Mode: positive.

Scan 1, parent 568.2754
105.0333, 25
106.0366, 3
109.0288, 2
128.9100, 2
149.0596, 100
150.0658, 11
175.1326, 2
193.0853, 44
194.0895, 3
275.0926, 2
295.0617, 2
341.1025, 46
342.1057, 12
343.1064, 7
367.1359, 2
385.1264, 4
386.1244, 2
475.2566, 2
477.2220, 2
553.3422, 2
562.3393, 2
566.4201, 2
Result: Best ion formula, uncertain: C28H42NO11+. Confidence 0.56. Retention 6.0 min.
Peak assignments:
  105.0333 C7H5O+
  149.0596 C9H9O2+
  193.0853 C11H13O3+
  341.1025 C12H21O11+

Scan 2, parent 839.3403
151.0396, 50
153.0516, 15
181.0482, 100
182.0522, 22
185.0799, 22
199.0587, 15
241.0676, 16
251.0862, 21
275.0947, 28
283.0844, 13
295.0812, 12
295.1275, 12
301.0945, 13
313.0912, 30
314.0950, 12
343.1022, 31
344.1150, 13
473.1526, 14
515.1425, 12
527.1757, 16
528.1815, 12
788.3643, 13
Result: Best ion formula, uncertain: C44H53O16+. The selected precursor is its M+2 isotope peak. Confidence 0.59. Retention 3.2 min.

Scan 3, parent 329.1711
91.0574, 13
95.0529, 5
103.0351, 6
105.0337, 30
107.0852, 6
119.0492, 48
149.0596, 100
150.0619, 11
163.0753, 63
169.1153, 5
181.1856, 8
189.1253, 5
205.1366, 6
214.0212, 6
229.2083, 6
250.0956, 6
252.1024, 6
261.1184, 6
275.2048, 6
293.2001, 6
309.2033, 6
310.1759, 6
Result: Best ion formula, uncertain: C20H25O4+. A better scan would help confirm this. Confidence 0.84. Retention 5.7 min.
Peak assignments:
  105.0337 C7H5O+
  107.0852 C8H11+
  119.0492 C8H7O+
  149.0596 C9H9O2+
  163.0753 C10H11O2+
  189.1253 C13H17O+

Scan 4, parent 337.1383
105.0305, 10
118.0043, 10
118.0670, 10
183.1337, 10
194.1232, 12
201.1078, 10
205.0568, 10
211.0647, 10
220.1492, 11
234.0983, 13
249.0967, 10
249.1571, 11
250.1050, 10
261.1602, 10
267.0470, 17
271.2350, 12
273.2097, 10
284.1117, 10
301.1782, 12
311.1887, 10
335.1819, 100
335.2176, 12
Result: Best ion formula, uncertain: C19H22NaO4+. This ion alone may not settle the call. Retention 3.5 min.

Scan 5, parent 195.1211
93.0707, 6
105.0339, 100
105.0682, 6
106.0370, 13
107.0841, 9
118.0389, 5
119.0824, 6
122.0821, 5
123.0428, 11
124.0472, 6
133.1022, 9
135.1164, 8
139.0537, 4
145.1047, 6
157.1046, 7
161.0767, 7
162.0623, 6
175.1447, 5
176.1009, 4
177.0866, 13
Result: Best ion formula, uncertain: C8H19O5+. May be an in-source fragment. Retention 3.9 min.

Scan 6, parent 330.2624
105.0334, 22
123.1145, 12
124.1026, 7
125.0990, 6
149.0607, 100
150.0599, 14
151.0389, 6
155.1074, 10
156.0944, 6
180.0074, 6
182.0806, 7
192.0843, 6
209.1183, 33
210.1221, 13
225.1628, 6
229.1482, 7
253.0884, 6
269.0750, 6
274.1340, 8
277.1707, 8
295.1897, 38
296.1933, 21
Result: Best ion formula, uncertain: C18H36NO4+. A better scan would help confirm this. Confidence 0.80. Retention 3.8 min.
Peak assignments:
  105.0334 C7H5O+
  123.1145 C9H15+
  149.0607 C9H9O2+
  155.1074 C9H15O2+

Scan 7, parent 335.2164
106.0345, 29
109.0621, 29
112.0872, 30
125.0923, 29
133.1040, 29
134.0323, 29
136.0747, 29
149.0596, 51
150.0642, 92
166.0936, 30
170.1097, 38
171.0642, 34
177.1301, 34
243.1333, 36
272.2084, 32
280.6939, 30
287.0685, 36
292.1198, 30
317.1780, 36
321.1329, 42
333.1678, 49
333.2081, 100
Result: Best ion formula, uncertain: C18H32NaO4+. This ion alone may not settle the call. Retention 3.8 min.

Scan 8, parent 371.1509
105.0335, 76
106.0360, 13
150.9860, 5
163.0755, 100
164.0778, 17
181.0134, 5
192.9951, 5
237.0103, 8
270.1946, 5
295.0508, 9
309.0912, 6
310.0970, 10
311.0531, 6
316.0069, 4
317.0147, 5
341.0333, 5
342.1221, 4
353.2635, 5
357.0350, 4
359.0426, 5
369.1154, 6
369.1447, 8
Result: Best ion formula, uncertain: C21H23O6+. A better scan would help confirm this. Confidence 0.85. Retention 6.1 min.
Peak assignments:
  105.0335 C7H5O+
  163.0755 C10H11O2+
  181.0134 C8H5O5+

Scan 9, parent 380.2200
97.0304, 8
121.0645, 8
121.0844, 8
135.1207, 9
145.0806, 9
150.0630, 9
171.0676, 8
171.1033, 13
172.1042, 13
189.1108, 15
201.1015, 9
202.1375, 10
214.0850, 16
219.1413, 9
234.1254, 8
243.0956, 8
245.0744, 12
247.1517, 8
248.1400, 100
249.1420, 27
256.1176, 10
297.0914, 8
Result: Best ion formula, uncertain: C19H30N3O5+. A better scan would help confirm this. Confidence 0.80. Retention 3.0 min.
Peak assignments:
  121.0645 C8H9O+
  121.0844 C5H13O3+
  189.1108 C9H17O4+
  201.1015 C12H13N2O+
  234.1254 C17H16N+
  243.0956 C10H15N2O5+
  247.1517 C12H23O5+
  256.1176 C12H18NO5+

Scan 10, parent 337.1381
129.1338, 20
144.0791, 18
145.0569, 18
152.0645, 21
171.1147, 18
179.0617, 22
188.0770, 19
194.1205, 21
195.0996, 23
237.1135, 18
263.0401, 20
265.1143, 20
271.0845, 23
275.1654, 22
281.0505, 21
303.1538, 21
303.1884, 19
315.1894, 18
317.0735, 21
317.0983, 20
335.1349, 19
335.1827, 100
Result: Best ion formula, uncertain: C19H22NaO4+. This ion alone may not settle the call. Retention 3.1 min.

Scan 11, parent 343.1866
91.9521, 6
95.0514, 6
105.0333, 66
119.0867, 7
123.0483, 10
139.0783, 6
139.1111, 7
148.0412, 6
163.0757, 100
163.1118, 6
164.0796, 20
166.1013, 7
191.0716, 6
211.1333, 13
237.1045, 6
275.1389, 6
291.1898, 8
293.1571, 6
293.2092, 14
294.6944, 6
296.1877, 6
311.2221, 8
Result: Best ion formula, uncertain: C14H32O7P+. This spectrum alone may not be enough to confirm it. Confidence 0.68. Retention 4.3 min.
Candidates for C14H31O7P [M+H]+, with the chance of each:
  0.14 bis(2-butoxyethyl) 2-hydroxyethyl phosphate, CCCCOCCOP(=O)(OCCO)OCCOCCCC
  0.86 not listed
Peak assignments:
  105.0333 C7H5O+
  119.0867 C9H11+
  139.1111 C9H15O+
  163.0757 C10H11O2+
  163.1118 C11H15O+
  211.1333 C12H19O3+
  275.1389 C13H24O4P+

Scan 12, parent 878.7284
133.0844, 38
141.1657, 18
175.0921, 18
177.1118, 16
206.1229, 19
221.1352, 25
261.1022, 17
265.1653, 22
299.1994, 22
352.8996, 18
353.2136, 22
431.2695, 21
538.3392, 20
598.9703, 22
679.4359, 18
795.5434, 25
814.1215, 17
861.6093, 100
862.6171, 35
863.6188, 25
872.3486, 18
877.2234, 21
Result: Best ion formula, uncertain: C56H96NO6+. A better scan would help confirm this. Retention 6.6 min.

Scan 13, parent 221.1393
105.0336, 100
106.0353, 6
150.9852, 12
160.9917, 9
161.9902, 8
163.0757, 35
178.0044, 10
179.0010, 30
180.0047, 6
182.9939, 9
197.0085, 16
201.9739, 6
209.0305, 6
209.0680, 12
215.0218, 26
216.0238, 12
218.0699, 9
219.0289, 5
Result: Best ion formula, uncertain: C10H21O5+. May be an in-source fragment. Much of the strong signal is not assigned to this ion. Retention 6.1 min.

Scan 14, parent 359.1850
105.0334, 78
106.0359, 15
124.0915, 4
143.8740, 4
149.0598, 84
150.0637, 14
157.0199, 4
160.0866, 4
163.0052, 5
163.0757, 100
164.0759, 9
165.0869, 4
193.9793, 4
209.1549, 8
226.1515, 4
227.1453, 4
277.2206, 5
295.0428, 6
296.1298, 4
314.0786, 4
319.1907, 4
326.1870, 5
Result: Best ion formula, uncertain: C21H27O5+. A better scan would help confirm this. Confidence 0.85. Retention 5.4 min.
Peak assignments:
  105.0334 C7H5O+
  149.0598 C9H9O2+
  163.0757 C10H11O2+

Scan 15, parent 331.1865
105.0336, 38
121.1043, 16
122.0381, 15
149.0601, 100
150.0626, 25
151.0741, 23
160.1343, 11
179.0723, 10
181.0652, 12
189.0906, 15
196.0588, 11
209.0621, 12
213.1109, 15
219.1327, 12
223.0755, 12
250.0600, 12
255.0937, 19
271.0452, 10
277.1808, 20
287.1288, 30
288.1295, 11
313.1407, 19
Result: Best ion formula, uncertain: C20H27O4+. A better scan would help confirm this. Confidence 0.67. Retention 3.3 min.
Peak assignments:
  105.0336 C7H5O+
  149.0601 C9H9O2+
  151.0741 C9H11O2+
  181.0652 C13H9O+
  189.0906 C12H13O2+
  213.1109 C11H17O4+
  277.1808 C17H25O3+
  287.1288 C17H19O4+

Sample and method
Species: Homo sapiens
MS platform: maXis
Material: skin swab
Study: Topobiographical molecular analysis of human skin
